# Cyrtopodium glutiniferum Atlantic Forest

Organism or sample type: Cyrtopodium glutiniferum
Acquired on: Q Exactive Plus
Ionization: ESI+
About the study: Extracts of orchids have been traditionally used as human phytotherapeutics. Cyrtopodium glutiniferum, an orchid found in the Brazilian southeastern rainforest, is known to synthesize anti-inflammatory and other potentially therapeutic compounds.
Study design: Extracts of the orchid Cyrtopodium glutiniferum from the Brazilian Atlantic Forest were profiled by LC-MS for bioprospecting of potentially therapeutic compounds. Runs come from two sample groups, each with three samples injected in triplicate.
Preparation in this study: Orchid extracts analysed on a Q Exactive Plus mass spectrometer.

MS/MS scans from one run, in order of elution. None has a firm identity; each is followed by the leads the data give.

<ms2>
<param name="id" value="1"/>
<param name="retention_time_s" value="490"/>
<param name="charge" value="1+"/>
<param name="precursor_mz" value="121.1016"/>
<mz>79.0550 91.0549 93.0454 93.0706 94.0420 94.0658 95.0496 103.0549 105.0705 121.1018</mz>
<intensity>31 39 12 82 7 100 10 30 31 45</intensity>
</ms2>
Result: Composition C9H13+; not identified further. May be an in-source fragment.
Annotated peaks: m/z 79.0550 C6H7+; m/z 91.0549 C7H7+; m/z 93.0706 C7H9+; m/z 105.0705 C8H9+; m/z 121.1018 precursor

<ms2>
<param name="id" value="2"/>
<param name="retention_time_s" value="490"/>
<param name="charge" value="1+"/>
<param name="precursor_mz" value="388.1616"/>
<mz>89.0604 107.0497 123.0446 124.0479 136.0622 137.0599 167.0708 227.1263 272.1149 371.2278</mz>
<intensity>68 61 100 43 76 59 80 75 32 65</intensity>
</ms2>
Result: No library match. No confident formula. Fragments with one fitting formula: 136.0622 C5H6N5+, 123.0446 C7H7O2+, 107.0497 C7H7O+, 89.0604 C4H9O2+. Often a marker: 136.0622 (protonated adenine), 89.0604 (polyethylene glycol unit); isomers are possible.

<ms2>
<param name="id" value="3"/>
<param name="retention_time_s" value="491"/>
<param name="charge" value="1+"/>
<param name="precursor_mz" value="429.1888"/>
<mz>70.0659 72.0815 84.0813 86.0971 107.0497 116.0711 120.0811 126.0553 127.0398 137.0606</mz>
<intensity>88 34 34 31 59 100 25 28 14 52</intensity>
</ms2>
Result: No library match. No confident formula. Fragments with one fitting formula: 137.0606 C8H9O2+, 127.0398 C6H7O3+, 126.0553 C6H8NO2+, 120.0811 C8H10N+, 116.0711 C5H10NO2+, 107.0497 C7H7O+, 86.0971 C5H12N+, 84.0813 C5H10N+, 72.0815 C4H10N+, 70.0659 C4H8N+. Often a marker: 120.0811 (phenylalanine immonium), 86.0971 (leucine or isoleucine immonium), 84.0813 (lysine or pipecolate immonium); isomers are possible.

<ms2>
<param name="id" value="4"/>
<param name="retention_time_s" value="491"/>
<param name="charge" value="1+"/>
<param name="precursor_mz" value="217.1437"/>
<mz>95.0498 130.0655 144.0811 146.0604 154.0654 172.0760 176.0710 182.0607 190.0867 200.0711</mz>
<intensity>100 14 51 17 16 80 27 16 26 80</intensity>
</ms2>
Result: Tentative composition C11H21O4+. Some main peaks are unassigned, so the spectrum may be mixed.

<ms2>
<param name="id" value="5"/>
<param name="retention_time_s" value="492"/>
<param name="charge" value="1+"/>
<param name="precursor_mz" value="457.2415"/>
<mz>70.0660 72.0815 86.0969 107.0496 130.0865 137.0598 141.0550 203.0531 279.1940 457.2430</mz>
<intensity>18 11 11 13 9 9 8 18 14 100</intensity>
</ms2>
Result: Tentative composition C19H33N6O7+. This spectrum alone may not be enough to confirm it.
Annotated peaks: m/z 70.0660 C4H8N+; m/z 72.0815 C4H10N+; m/z 86.0969 C5H12N+; m/z 107.0496 C7H7O+; m/z 130.0865 C6H12NO2+; m/z 137.0598 C8H9O2+; m/z 141.0550 C7H9O3+; m/z 279.1940 C13H23N6O+; m/z 457.2430 precursor

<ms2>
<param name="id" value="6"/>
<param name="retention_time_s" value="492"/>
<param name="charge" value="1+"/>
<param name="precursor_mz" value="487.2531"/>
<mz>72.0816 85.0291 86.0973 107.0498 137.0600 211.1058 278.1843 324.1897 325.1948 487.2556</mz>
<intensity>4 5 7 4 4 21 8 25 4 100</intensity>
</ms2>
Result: Likely formula C23H36N4O6 ([M+Na]+, ion C23H36N4NaO6+). Class: Polypeptides.
Annotated peaks: m/z 72.0816 C4H10N+; m/z 85.0291 C4H5O2+; m/z 86.0973 C5H12N+; m/z 107.0498 C7H7O+; m/z 137.0600 C8H9O2+; m/z 487.2556 precursor

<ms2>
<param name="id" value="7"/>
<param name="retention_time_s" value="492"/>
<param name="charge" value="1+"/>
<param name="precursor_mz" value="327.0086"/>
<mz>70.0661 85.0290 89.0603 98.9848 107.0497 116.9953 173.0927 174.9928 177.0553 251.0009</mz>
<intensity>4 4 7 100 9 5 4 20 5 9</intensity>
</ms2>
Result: Tentative composition C9H19Cl3O4P+.

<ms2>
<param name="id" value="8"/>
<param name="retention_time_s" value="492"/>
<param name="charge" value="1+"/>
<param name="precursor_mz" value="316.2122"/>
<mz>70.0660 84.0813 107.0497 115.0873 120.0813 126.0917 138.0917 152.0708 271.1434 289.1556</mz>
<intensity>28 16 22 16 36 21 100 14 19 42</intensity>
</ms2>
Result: Tentative composition C16H30NO5+. Another ion of the same compound would help confirm this.
Annotated peaks: m/z 70.0660 C4H8N+; m/z 84.0813 C5H10N+; m/z 107.0497 C7H7O+; m/z 120.0813 C8H10N+; m/z 126.0917 C7H12NO+; m/z 138.0917 C8H12NO+; m/z 152.0708 C8H10NO2+

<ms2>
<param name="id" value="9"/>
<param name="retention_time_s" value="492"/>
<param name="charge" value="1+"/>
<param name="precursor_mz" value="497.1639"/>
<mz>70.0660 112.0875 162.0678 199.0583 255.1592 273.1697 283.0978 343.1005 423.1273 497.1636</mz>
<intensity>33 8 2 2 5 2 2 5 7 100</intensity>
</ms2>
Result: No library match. No confident formula. Fragments with one fitting formula: 112.0875 C5H10N3+, 70.0660 C4H8N+. Often a marker: 70.0660 (proline immonium); isomers are possible.

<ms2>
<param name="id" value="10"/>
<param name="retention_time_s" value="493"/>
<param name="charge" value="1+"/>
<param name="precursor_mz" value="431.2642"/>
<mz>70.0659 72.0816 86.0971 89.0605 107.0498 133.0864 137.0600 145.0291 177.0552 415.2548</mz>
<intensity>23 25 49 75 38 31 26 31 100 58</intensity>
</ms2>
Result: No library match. No confident formula. Fragments with one fitting formula: 133.0864 C6H13O3+, 107.0498 C7H7O+, 89.0605 C4H9O2+, 86.0971 C5H12N+, 72.0816 C4H10N+, 70.0659 C4H8N+. Often a marker: 133.0864 (polyethylene glycol unit), 89.0605 (polyethylene glycol unit), 86.0971 (leucine or isoleucine immonium); isomers are possible.

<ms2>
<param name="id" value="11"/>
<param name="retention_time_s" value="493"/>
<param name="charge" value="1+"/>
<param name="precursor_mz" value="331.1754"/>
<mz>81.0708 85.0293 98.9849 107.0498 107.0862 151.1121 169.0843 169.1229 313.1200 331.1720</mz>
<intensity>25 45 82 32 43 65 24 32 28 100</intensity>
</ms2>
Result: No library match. No confident formula. Precursor loses C6H10O5 to 169.1229, C6H12O6 to 151.1121. Fragments with one fitting formula: 169.1229 C10H17O2+, 151.1121 C10H15O+, 107.0862 C8H11+, 107.0498 C7H7O+, 85.0293 C4H5O2+.

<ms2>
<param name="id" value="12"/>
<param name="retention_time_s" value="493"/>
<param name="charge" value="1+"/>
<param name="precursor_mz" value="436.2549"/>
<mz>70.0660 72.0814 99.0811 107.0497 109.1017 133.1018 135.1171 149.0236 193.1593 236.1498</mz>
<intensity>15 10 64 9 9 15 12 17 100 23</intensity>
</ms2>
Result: Tentative composition C20H38NO9+. This spectrum alone may not be enough to confirm it.
Annotated peaks: m/z 99.0811 C6H11O+; m/z 107.0497 C7H7O+; m/z 109.1017 C8H13+; m/z 133.1018 C10H13+; m/z 135.1171 C10H15+; m/z 149.0236 C8H5O3+; m/z 193.1593 C13H21O+; m/z 236.1498 C10H22NO5+

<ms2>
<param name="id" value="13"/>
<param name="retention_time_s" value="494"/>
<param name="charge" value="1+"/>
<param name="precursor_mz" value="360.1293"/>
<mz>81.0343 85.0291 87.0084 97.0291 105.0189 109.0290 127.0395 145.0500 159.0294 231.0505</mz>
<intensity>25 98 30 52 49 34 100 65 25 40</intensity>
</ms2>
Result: Likely O=C(O)CC(=O)OCC1OC(Oc2ccccc2)C(O)C(O)C1O or a close isomer (C15H18O9, [M+NH4]+).
Annotated peaks: m/z 81.0343 C5H5O+; m/z 85.0291 C4H5O2+; m/z 87.0084 C3H3O3+; m/z 97.0291 C5H5O2+; m/z 105.0189 C3H5O4+; m/z 109.0290 C6H5O2+; m/z 127.0395 C6H7O3+; m/z 145.0500 C6H9O4+; m/z 159.0294 C6H7O5+; m/z 231.0505 C9H11O7+
Structure candidates for C15H18O9 [M+NH4]+, most likely first: O=C(O)CC(=O)OCC1OC(Oc2ccccc2)C(O)C(O)C1O, p=0.71; other, p=0.29

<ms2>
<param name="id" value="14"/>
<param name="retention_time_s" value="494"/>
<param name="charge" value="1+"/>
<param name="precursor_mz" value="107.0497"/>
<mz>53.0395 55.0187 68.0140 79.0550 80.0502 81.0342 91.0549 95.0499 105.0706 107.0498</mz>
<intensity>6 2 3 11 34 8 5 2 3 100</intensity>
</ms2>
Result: Composition C7H7O+; not identified further.

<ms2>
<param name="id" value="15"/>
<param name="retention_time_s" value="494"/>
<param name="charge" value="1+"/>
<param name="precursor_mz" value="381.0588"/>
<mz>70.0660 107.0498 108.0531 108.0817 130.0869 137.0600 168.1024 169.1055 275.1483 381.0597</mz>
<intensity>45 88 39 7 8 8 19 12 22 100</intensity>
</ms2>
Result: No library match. No confident formula. Fragments with one fitting formula: 130.0869 C6H12NO2+, 108.0817 C7H10N+, 107.0498 C7H7O+.
